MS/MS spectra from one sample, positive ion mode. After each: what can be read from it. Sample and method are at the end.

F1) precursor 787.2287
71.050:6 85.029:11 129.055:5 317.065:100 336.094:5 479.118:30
Tentatively COc1cc(-c2oc3cc(OC4OC(COC5OC(C)C(O)C(O)C5O)C(O)C(O)C4O)cc(O)c3c(=O)c2OC2OC(CO)C(O)C(O)C2O)ccc1O or a related isomer (C34H42O21, [M+H]+). Estimated probability 0.53. Observed at 2.5 min.
Structure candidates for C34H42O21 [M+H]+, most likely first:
- COc1cc(-c2oc3cc(OC4OC(CO)C(O)C(O)C4O)cc(O)c3c(=O)c2OC2OC(COC3OC(C)C(O)C(O)C3O)C(O)C(O)C2O)ccc1O 0.12
- COc1cc(-c2oc3cc(OC4OC(CO)C(O)C(O)C4O)cc(O)c3c(=O)c2OC2OC(CO)C(O)C(O)C2OC2OC(C)C(O)C(O)C2O)ccc1O 0.06
- COc1cc(-c2oc3cc(OC4OC(COC5OC(C)C(O)C(O)C5O)C(O)C(O)C4O)cc(O)c3c(=O)c2OC2OC(CO)C(O)C(O)C2O)ccc1O 0.05
- COc1ccc(-c2oc3cc(OC4OC(CO)C(O)C(O)C4O)cc(O)c3c(=O)c2OC2OC(COC3OC(C)C(O)C(O)C3O)C(O)C(O)C2O)cc1O 0.05
- none of these 0.72

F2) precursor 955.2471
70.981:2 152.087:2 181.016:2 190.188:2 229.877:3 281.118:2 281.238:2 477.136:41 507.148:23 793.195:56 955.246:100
Fragments: 507.148 C22H28NaO12+, 477.136 C21H26NaO11+. C43H48NaO23+; most likely C43H48O23 as [M+Na]+. No structure assigned. Likely class: Flavonoids. Estimated probability 0.82. Observed at 4.5 min.
Structure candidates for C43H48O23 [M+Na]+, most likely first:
- COc1cc(-c2oc3cc(OC4OC(CO)C(O)C(O)C4O)cc(O)c3c(=O)c2OC2OC(COC(=O)C=Cc3ccc(O)cc3)C(O)C(O)C2OC2OC(C)C(O)C(O)C2O)ccc1O (in silico) 0.06
- COc1cc(C=CC(=O)OCC2OC(OC3C(Oc4cc(O)c5c(=O)c(OC6OC(CO)C(O)C(O)C6O)c(-c6ccc(O)cc6)oc5c4)OC(C)C(O)C3O)C(O)C(O)C2O)ccc1O 0.04
- COc1cc(C=CC(=O)OC2C(Oc3c(-c4ccc(O)cc4)oc4cc(OC5OC(CO)C(O)C(O)C5O)cc(O)c4c3=O)OC(COC3OC(C)C(O)C(O)C3O)C(O)C2O)ccc1O (in silico) 0.04
- none of these 0.86

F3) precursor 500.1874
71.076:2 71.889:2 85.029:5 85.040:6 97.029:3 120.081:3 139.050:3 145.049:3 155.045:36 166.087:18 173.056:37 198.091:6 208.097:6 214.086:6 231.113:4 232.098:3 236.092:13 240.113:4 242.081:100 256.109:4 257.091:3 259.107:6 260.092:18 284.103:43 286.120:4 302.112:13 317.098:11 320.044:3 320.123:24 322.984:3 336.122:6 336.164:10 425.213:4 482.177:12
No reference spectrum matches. Formula: undetermined. Precursor loses H2O to 482.177. By mass alone: 173.056 C6H9N2O4+, 166.087 C9H12NO2+, 155.045 C6H7N2O3+, 85.040 C3H5N2O+. Observed at 3.1 min.

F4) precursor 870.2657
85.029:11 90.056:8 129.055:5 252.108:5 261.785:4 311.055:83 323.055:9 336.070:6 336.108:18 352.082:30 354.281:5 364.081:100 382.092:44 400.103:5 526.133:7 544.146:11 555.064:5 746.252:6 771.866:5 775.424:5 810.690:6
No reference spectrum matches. Formula: undetermined. By mass alone: 90.056 C3H8NO2+, 85.029 C4H5O2+. Observed at 3.3 min.

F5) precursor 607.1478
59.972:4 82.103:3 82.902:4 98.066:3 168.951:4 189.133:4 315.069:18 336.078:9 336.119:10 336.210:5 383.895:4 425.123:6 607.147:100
The ion is C22H32NaO18+. This ion alone may not settle the call. Observed at 2.5 min.

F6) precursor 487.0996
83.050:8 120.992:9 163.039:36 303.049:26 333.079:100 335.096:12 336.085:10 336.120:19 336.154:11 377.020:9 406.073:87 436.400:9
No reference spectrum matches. Tentative formulas, best first: C19H23N2O11S+, score 0.19. By mass alone: 83.050 C5H7O+. Observed at 4.1 min.

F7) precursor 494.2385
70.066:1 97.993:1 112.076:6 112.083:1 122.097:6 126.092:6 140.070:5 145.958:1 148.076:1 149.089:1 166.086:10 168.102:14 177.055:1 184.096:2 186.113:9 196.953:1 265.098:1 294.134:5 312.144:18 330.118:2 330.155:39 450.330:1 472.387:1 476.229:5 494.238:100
Best ion formula, uncertain: C25H36NO9+. This scan alone may not settle the call. Estimated probability 0.74. Observed at 4.7 min.

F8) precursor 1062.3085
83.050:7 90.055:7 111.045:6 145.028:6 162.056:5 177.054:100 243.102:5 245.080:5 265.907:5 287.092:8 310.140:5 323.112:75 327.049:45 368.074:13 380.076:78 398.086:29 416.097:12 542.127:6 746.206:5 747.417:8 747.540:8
Best ion formula, uncertain: C48H56NO26+. This ion alone may not settle the call. Estimated probability 0.63. Observed at 4.1 min.

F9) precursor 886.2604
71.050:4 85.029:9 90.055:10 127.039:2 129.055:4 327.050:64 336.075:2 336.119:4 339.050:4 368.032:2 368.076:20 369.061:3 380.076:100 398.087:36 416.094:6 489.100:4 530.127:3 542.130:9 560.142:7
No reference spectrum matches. Formula: undetermined. By mass alone: 90.055 C3H8NO2+, 85.029 C4H5O2+. Observed at 3.3 min.

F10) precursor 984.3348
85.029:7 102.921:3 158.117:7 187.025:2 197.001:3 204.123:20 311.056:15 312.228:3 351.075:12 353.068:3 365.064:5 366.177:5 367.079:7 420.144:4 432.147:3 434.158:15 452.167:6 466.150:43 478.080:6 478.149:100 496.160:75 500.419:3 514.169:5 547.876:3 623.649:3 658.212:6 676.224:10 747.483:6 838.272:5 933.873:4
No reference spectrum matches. Formula: undetermined. By mass alone: 158.117 C8H16NO2+, 85.029 C4H5O2+. Observed at 4.0 min.

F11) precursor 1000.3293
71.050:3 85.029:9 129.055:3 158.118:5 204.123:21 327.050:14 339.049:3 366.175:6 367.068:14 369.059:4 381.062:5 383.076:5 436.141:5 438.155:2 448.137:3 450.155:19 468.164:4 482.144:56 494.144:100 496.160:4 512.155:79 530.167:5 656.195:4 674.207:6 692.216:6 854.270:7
Best ion formula, uncertain: C44H58NO25+. Estimated probability 0.51. Observed at 3.9 min.

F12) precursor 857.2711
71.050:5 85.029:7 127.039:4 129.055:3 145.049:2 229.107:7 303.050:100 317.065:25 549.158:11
Tentatively CCC(C)C(=O)OC1C(Oc2cc(O)c3c(=O)c(OC4OC(CO)C(O)C(O)C4O)c(-c4ccc(O)c(O)c4)oc3c2)OC(C)C(O)C1OC1OC(CO)C(O)C(O)C1O or a related isomer (C38H48O22, [M+H]+). Likely class: Flavonoids. Estimated probability 0.51. Observed at 4.6 min.

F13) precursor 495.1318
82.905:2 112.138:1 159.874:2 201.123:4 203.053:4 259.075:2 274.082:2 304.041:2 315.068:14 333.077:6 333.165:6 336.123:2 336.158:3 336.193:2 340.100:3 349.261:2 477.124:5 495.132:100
Best ion formula, uncertain: C17H28NaO15+. This scan alone may not settle the call. Observed at 1.9 min.

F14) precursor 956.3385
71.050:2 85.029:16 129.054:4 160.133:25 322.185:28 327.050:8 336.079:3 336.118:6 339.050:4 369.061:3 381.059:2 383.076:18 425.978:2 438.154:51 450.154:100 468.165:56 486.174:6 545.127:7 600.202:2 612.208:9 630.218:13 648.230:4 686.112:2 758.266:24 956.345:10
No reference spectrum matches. Formula: undetermined. By mass alone: 160.133 C8H18NO2+, 85.029 C4H5O2+. Observed at 3.5 min.

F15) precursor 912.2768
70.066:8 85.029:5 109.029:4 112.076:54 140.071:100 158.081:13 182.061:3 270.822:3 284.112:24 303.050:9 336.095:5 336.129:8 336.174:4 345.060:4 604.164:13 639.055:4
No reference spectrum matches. Formula: undetermined. By mass alone: 158.081 C7H12NO3+, 140.071 C7H10NO2+, 112.076 C6H10NO+, 85.029 C4H5O2+. Observed at 4.0 min.

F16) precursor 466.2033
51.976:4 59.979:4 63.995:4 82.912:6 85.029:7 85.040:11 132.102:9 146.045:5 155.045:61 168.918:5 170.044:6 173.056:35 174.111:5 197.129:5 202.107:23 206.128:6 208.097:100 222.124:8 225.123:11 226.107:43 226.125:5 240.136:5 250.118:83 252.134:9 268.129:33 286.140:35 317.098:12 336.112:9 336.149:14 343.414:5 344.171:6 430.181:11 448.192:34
C18H32N3O11+; most likely C18H31N3O11 as [M+H]+. No structure assigned. Estimated probability 0.80. Observed at 2.6 min.

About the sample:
Organism: Strophostyles helvola
Instrument: Orbitrap Fusion
Setting: botanical garden, adult live plants
Data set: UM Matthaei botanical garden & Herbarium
Tags: Plant peptides
